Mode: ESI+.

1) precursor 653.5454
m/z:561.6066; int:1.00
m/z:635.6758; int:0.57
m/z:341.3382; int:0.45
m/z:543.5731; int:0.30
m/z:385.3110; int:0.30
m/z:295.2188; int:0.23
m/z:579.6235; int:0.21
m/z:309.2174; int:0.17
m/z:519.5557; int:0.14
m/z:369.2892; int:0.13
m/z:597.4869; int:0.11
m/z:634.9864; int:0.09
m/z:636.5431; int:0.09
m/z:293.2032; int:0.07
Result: Ion formula probably C43H73O4+. This scan alone may not settle the call. tR 63.4 min.

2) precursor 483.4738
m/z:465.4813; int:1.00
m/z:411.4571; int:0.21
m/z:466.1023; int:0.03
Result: Ion formula probably C31H63O3+. This scan alone may not settle the call. Much of the strong signal is not assigned to this ion. tR 62.7 min.

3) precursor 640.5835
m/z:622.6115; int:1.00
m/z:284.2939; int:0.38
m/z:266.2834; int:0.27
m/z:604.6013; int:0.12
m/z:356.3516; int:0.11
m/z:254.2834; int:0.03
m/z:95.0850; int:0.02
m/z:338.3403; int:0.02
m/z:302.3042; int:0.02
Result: Ion formula C39H78NO5+; adduct and structure open. Much of the strong signal is not assigned to this ion. tR 63.6 min.

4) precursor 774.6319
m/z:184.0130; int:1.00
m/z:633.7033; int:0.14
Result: Ion formula probably C44H89NO7P+. This scan alone may not settle the call. tR 62.7 min.

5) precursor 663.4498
m/z:495.2644; int:1.00; annotation:C30H40O4P+ (C12H24 lost)
m/z:551.3265; int:0.71; annotation:C34H48O4P+ (C8H16 lost)
m/z:607.3890; int:0.20; annotation:C38H56O4P+ (C4H8 lost)
m/z:439.2021; int:0.13; annotation:C26H32O4P+
Result: [M+H]+ of C42H63O4P; probably Tris(2,4-di-tert-butylphenyl)phosphate, CC(C)(C)c1ccc(OP(=O)(Oc2ccc(C(C)(C)C)cc2C(C)(C)C)Oc2ccc(C(C)(C)C)cc2C(C)(C)C)c(C(C)(C)C)c1 or a near isomer. Likely class: Organic phosphoric acids and derivatives. tR 63.2 min.
Chance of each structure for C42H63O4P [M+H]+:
Tris(2,4-di-tert-butylphenyl)phosphate, CC(C)(C)c1ccc(OP(=O)(Oc2ccc(C(C)(C)C)cc2C(C)(C)C)Oc2ccc(C(C)(C)C)cc2C(C)(C)C)c(C(C)(C)C)c1, p=40%
tris(3,5-ditert-butylphenyl) phosphate, CC(C)(C)c1cc(OP(=O)(Oc2cc(C(C)(C)C)cc(C(C)(C)C)c2)Oc2cc(C(C)(C)C)cc(C(C)(C)C)c2)cc(C(C)(C)C)c1, p=4%
something else, p=56%

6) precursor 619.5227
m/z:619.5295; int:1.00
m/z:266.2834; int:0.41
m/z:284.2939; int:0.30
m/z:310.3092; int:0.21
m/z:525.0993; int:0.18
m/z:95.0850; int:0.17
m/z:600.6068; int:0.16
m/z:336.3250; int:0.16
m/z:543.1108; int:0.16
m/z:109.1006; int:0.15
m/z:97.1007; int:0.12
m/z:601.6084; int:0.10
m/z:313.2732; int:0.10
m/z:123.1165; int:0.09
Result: Low-mass fragments fit 123.1165 C9H15+, 109.1006 C8H13+, 97.1007 C7H13+, 95.0850 C7H11+. Ranked ion formulas (unconfirmed): C34H71N2O7+ (67% of fragment height). tR 63.5 min.

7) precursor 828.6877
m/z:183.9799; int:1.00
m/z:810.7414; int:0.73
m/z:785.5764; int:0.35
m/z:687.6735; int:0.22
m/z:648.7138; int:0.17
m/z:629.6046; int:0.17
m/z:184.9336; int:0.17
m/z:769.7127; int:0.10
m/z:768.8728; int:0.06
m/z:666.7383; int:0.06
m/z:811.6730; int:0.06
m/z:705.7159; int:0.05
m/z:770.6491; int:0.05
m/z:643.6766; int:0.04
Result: Ion formula probably C48H94NO9+. This scan alone may not settle the call. Much of the strong signal is not assigned to this ion. tR 62.8 min.

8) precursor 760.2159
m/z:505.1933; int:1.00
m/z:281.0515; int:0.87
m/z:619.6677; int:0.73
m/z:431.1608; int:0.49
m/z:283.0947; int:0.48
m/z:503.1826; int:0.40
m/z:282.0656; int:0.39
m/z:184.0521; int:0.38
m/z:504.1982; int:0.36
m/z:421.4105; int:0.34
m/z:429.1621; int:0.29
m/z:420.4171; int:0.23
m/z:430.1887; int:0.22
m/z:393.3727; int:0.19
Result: Reads as siloxane background ion. This scan alone may not settle the call. tR 63.6 min.

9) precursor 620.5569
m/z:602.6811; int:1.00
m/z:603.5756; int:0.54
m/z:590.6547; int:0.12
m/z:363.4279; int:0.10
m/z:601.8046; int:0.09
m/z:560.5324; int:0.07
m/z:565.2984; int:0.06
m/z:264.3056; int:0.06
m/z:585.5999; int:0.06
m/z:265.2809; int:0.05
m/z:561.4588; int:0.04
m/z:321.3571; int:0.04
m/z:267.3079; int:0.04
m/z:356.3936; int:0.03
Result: Ion formula C39H74NO4+; adduct and structure open. This scan alone may not settle the call. tR 62.5 min.

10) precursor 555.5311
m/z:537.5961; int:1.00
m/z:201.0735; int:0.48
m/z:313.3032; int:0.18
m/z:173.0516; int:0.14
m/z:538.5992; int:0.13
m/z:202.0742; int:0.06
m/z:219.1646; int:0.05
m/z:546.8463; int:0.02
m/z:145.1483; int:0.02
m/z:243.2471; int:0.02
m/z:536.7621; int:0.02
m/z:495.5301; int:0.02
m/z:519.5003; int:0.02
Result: Ion formula probably C35H71O4+. This scan alone may not settle the call. tR 63.5 min.

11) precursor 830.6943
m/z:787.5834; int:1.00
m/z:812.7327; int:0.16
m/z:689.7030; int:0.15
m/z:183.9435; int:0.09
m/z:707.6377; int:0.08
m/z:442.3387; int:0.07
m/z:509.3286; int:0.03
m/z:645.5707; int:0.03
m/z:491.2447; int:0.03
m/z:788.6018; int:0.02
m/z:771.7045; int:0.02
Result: Ion formula C48H97NO7P+; adduct and structure open. This scan alone may not settle the call. Much of the strong signal is not assigned to this ion. tR 62.8 min.

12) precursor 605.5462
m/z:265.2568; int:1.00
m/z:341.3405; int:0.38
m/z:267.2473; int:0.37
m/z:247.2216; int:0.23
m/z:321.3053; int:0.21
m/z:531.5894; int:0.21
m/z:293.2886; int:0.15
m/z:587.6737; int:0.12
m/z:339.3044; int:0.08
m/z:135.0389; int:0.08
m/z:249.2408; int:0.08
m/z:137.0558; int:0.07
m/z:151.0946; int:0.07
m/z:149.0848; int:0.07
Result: Ion formula probably C39H73O4+. tR 63.6 min.

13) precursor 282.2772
m/z:282.2783; int:1.00; annotation:C18H36NO+ (precursor)
m/z:247.2414; int:0.32; annotation:C18H31+ (H2O + NH3 lost)
m/z:265.2520; int:0.30; annotation:C18H33O+ (NH3 lost)
m/z:97.1007; int:0.12; annotation:C7H13+ (C11H23NO lost)
m/z:135.1165; int:0.10; annotation:C10H15+ (C8H21NO lost)
m/z:114.0910; int:0.09; annotation:C6H12NO+ (C12H24 lost)
m/z:149.1322; int:0.09; annotation:C11H17+ (C7H19NO lost)
m/z:111.1164; int:0.09; annotation:C8H15+ (C10H21NO lost)
m/z:128.1066; int:0.08; annotation:C7H14NO+ (C11H22 lost)
m/z:95.0850; int:0.07; annotation:C7H11+ (C11H25NO lost)
m/z:121.1009; int:0.07; annotation:C9H13+ (C9H23NO lost)
m/z:163.1478; int:0.07
m/z:109.1008; int:0.07; annotation:C8H13+ (C10H23NO lost)
m/z:142.1223; int:0.06; annotation:C8H16NO+ (C10H20 lost)
Result: A weak lead: FA 18:1 amide, C18H35NO, [M+H]+. tR 62.9 min.

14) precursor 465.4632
m/z:465.4651; int:1.00; annotation:C31H61O2+ (precursor)
m/z:411.4188; int:0.56; annotation:C27H55O2+ (C4H6 lost)
m/z:95.0850; int:0.12; annotation:C7H11+
m/z:97.1007; int:0.10; annotation:C7H13+
m/z:412.4221; int:0.10
m/z:109.1008; int:0.10; annotation:C8H13+
m/z:123.1165; int:0.07; annotation:C9H15+
m/z:111.1164; int:0.07; annotation:C8H15+
m/z:137.1322; int:0.04; annotation:C10H17+
m/z:139.1115; int:0.04; annotation:C9H15O+
m/z:135.1165; int:0.04; annotation:C10H15+
m/z:153.1271; int:0.03; annotation:C10H17O+
m/z:149.1322; int:0.03; annotation:C11H17+
m/z:391.3924; int:0.03; annotation:C27H51O+ (C4H10O lost)
Result: Ion formula probably C31H61O2+. Another ion of the same compound would help confirm this. tR 62.7 min.

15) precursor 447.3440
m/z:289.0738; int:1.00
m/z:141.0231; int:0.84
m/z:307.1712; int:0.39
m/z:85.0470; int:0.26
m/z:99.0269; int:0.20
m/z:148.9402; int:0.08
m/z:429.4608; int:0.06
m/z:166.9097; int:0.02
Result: Ion formula probably C28H47O4+. This scan alone may not settle the call. Much of the strong signal is not assigned to this ion. tR 62.6 min.

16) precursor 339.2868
m/z:339.2885; int:1.00; annotation:C21H39O3+ (precursor)
m/z:135.1165; int:0.11; annotation:C10H15+
m/z:95.0850; int:0.11; annotation:C7H11+
m/z:121.1008; int:0.10; annotation:C9H13+
m/z:97.1006; int:0.09; annotation:C7H13+
m/z:109.1008; int:0.08; annotation:C8H13+
m/z:149.1321; int:0.06; annotation:C11H17+ (C10H22O3 lost)
m/z:265.2520; int:0.06; annotation:C18H33O+ (C3H6O2 lost)
m/z:247.2412; int:0.05; annotation:C18H31+ (C3H8O3 lost)
m/z:111.1164; int:0.04; annotation:C8H15+
m/z:107.0851; int:0.04; annotation:C8H11+
m/z:123.1164; int:0.04; annotation:C9H15+
m/z:163.1477; int:0.03; annotation:C12H19+ (C9H20O3 lost)
m/z:93.0694; int:0.03; annotation:C7H9+
Result: Likely formula C21H40O4 ([M+H-H2O]+, ion C21H39O3+). tR 63.4 min.

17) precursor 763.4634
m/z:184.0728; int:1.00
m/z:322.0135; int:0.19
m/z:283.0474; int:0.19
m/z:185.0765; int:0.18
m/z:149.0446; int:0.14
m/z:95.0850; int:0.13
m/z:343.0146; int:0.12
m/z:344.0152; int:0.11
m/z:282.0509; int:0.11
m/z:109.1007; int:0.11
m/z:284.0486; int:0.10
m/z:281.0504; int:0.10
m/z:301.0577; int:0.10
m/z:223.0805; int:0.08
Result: Low-mass fragments fit 109.1007 C8H13+, 95.0850 C7H11+. tR 63.6 min.

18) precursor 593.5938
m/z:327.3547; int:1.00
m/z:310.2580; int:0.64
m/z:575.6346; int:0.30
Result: Ion formula probably C38H77N2O2+. This scan alone may not settle the call. Much of the strong signal is not assigned to this ion. tR 62.8 min.

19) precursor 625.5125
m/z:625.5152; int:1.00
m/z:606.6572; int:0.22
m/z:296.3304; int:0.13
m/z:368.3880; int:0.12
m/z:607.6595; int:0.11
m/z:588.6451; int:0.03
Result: Ion formula C39H70NaO4+; adduct and structure open. Another ion of the same compound would help confirm this. tR 62.6 min.

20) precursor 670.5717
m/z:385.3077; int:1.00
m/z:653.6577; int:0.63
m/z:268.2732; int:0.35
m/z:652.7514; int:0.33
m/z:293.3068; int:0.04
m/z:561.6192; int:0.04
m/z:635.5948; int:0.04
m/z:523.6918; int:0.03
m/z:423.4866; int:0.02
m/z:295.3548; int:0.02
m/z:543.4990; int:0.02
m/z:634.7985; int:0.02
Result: Ion formula probably C43H76NO4+. This scan alone may not settle the call. tR 63.2 min.

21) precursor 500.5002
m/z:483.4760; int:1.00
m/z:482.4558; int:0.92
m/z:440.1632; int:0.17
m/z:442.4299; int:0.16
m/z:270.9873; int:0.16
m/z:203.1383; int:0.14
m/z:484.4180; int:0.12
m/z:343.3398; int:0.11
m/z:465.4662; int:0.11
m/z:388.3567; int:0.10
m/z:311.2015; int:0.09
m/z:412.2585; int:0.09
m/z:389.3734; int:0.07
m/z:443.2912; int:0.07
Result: Ion formula probably C31H66NO3+. tR 62.8 min.

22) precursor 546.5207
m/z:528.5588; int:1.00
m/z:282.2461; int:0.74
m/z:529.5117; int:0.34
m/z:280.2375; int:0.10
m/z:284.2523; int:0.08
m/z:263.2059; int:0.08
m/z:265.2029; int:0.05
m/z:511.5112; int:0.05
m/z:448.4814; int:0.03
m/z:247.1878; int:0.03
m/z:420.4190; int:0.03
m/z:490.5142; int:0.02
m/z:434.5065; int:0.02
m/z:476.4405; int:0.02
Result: Reads as inorganic or metal-containing ion. tR 63.0 min.

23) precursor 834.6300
m/z:474.3931; int:1.00; annotation:C30H52NO3+
m/z:361.2955; int:0.14; annotation:C23H39NO2+•
m/z:816.6743; int:0.11
m/z:693.6663; int:0.05
Result: Ion formula C49H89NO7P+; adduct and structure open. Likely class: Glycerophospholipids. This scan alone may not settle the call. tR 63.4 min.

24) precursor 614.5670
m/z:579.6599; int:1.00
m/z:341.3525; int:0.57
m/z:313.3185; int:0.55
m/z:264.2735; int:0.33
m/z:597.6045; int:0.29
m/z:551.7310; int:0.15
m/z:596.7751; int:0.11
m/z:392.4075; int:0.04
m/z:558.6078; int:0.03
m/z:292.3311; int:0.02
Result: Ion formula probably C37H76NO5+. This scan alone may not settle the call. Much of the strong signal is not assigned to this ion. tR 63.5 min.

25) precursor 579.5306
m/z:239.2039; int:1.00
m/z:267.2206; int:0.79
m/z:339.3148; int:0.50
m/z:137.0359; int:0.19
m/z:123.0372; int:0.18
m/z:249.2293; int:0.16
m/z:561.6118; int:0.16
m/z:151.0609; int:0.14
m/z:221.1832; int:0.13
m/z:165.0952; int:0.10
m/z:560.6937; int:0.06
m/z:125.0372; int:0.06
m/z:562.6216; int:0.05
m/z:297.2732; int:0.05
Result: Ion formula C37H71O4+; adduct and structure open. This scan alone may not settle the call. tR 63.5 min.

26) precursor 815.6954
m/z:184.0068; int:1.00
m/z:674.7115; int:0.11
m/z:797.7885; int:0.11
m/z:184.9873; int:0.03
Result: Ion formula probably C47H96N2O6P+. tR 63.0 min.

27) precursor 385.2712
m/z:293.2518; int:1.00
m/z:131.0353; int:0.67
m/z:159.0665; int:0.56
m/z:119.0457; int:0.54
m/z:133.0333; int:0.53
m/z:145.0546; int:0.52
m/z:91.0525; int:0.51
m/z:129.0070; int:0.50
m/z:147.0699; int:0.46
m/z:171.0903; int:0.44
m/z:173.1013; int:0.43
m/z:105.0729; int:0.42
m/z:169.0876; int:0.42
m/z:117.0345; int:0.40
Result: Ion formula C25H37O3+; adduct and structure open. This scan alone may not settle the call. Much of the strong signal is not assigned to this ion. tR 63.2 min.

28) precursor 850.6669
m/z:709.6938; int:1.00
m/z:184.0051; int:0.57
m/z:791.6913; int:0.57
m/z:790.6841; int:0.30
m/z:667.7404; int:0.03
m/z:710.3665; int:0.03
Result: Ion formula probably C50H93NO7P+. This scan alone may not settle the call. tR 62.7 min.

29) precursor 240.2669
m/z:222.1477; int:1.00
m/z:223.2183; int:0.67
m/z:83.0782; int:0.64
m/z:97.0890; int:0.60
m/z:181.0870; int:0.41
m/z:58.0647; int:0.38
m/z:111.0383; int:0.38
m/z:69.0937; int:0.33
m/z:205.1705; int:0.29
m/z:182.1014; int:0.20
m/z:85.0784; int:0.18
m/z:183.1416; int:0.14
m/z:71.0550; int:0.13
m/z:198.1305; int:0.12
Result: Ion formula probably C16H34N+. Much of the strong signal is not assigned to this ion. tR 63.5 min.

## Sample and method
Organism: Homo sapiens
MS platform: LTQ Orbitrap Velos
Preparation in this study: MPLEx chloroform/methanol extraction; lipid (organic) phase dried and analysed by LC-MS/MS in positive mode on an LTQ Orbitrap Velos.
Material: Calu-3 2B4 cells
Time: 24 hours
Treatment: MERS-CoV delta16 mutant infection
Method: lipidomics, positive mode
Study: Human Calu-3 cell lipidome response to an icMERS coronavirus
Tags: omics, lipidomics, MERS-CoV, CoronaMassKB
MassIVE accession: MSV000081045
